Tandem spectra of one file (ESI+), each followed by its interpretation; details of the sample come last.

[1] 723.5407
(723.542,100) <precursor>;(664.465,21) <C36H68NNaO6P+ loss of C3H9N>;(540.474,14)
Call: A weak lead: SM 34:2;O2, C39H77N2O6P, [M+Na]+. (p = 0.56). Observed at 5.4 min.

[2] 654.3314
(637.305,100) <C33H51O8P2+ loss of NH3>;(581.242,31) <C29H43O8P2+ loss of C4H11N>;(654.331,13) <precursor>;(525.180,12) <C25H35O8P2+>;(393.087,4) <C15H23O8P2+>
Call: Tentatively CC(C)(C)c1ccc(OP2(=O)OCC3(CO2)COP(=O)(Oc2ccc(C(C)(C)C)cc2C(C)(C)C)OC3)c(C(C)(C)C)c1 (C33H50O8P2, [M+NH4]+). (p = 0.63). Observed at 2.5 min.
Candidates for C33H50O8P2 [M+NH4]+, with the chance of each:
  CC(C)(C)c1ccc(OP2(=O)OCC3(CO2)COP(=O)(Oc2ccc(C(C)(C)C)cc2C(C)(C)C)OC3)c(C(C)(C)C)c1, p=0.63
  other, p=0.37

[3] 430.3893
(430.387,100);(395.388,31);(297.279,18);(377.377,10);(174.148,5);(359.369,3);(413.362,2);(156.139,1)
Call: The ion is C25H52NO4+. A better scan would help confirm this. Observed at 3.9 min.

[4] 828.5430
(828.550,100) <precursor>;(769.479,12) <C43H71NaO8P+ loss of C3H9N>;(645.486,11);(184.072,3);(825.890,1);(623.516,1);(146.980,1)
Call: C46H80NNaO8P+; most likely C46H80NO8P as [M+Na]+. No structure assigned. (p = 0.85). Observed at 5.8 min.

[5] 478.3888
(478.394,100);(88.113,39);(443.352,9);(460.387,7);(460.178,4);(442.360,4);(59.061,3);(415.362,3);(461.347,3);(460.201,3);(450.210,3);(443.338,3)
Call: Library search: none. No formula scored well. Precursor loses H2O + NH3 to 443.352. Fragments with one fitting formula: 59.061 C2H7N2+. Observed at 2.8 min.

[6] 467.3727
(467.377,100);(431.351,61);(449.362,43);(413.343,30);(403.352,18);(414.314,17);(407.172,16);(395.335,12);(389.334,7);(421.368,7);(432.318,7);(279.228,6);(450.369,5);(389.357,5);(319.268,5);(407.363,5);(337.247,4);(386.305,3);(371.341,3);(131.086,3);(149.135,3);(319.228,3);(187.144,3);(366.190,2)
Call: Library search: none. No formula scored well. Precursor loses H2O to 449.362, 2 H2O to 431.351, CH2O2 to 421.368, 3 H2O to 413.343. Observed at 1.2 min.

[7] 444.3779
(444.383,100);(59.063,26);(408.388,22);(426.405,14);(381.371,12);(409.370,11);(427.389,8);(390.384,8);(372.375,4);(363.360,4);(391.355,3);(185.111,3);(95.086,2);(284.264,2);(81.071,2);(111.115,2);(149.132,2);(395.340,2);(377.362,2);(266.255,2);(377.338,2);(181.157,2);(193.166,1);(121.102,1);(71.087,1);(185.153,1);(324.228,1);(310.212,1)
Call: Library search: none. No formula scored well. Fragments with one fitting formula: 149.132 C11H17+, 121.102 C9H13+, 95.086 C7H11+. Observed at 3.0 min.

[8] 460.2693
(249.111,100) <C14H17O4+>;(133.064,62) <C9H9O+>;(309.168,31) <C17H25O5+>;(460.267,20) <precursor>;(233.115,19) <C14H17O3+>;(425.229,15) <C26H33O5+ loss of H2O + NH3>;(291.159,13) <C17H23O4+>;(231.100,13) <C14H15O3+>;(419.187,5);(177.125,5);(135.079,4) <C9H11O+>;(275.164,4) <C17H23O3+>;(383.188,4)
Call: C26H38NO6+; most likely C26H34O6 as [M+NH4]+. No structure assigned. (p = 0.82). Observed at 1.2 min.

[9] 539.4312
(521.420,100) <C32H57O5+ loss of H2O>;(539.432,42) <precursor>;(503.408,33) <C32H55O4+ loss of 2 H2O>;(391.359,12) <C26H47O2+>;(504.407,11);(522.424,9);(485.400,8) <C32H53O3+ loss of 3 H2O>;(467.386,7) <C32H51O2+ loss of H8O4>;(379.281,5);(343.265,5);(405.373,4) <C27H49O2+>;(457.408,4)
Call: C32H59O6+; most likely C32H58O6 as [M+H]+. No structure assigned. (p = 0.73). Observed at 1.6 min.
Candidates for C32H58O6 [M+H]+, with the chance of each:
  13,20-dioxodotriacontanedioic acid, O=C(O)CCCCCCCCCCCC(=O)CCCCCCC(=O)CCCCCCCCCCCC(=O)O, p=0.11
  other, p=0.89

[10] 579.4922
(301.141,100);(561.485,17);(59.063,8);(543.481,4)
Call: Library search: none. Candidate ion formulas, none certain: C31H67N2O7+ (61% of fragment height). Observed at 2.9 min.

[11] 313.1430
(149.023,100) <C8H5O3+>;(91.054,80) <C7H7+>;(205.083,29);(313.140,16) <precursor>;(295.192,7);(121.028,5) <C7H5O2+>
Call: Likely Benzyl butyl phthalate, CCCCOC(=O)c1ccccc1C(=O)OCc1ccccc1 or a close isomer (C19H20O4, [M+H]+). Class: Benzene and substituted derivatives. (p = 0.81). Observed at 2.9 min.
Candidates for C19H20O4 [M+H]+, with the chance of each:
  Benzyl butyl phthalate, CCCCOC(=O)c1ccccc1C(=O)OCc1ccccc1, p=0.45
  other, p=0.55

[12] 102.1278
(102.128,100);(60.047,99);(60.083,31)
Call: Ion formula probably C6H16N+. Much of the strong signal is not assigned to this ion. Observed at 3.1 min.

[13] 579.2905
(301.140,100) <C16H22NaO4+>;(579.291,20) <precursor>
Call: Ion formula probably C32H44NaO8+. A better scan would help confirm this. (p = 0.85). Observed at 5.2 min.

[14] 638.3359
(621.309,100) <C33H51O7P2+ loss of NH3>;(509.184,25) <C25H35O7P2+>;(565.247,22) <C29H43O7P2+ loss of C4H11N>;(638.336,19) <precursor>;(453.123,7) <C21H27O7P2+>;(335.177,6);(279.114,4) <C15H20O3P+>
Call: Ion formula probably C33H54NO7P2+. (p = 0.59). Observed at 4.6 min.
Candidates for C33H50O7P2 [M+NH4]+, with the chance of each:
  CC(C)(C)c1ccc(OP2OCC3(CO2)COP(=O)(Oc2ccc(C(C)(C)C)cc2C(C)(C)C)OC3)c(C(C)(C)C)c1, p=0.39
  other, p=0.61

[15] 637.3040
(637.305,100) <precursor>;(581.243,66) <C29H43O8P2+ loss of C4H8>;(525.180,21) <C25H35O8P2+>;(393.087,7) <C15H23O8P2+>;(337.024,6);(469.117,4) <C21H27O8P2+>
Call: Ion formula probably C33H51O8P2+. This ion alone may not settle the call. (p = 0.76). Observed at 2.7 min.

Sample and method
Species named by the depositors: Homo sapiens
Clinical group: Diabetic
Method: reversed-phase LC-MS QTOF positive mode
Neuropathy: Neuropathy
Data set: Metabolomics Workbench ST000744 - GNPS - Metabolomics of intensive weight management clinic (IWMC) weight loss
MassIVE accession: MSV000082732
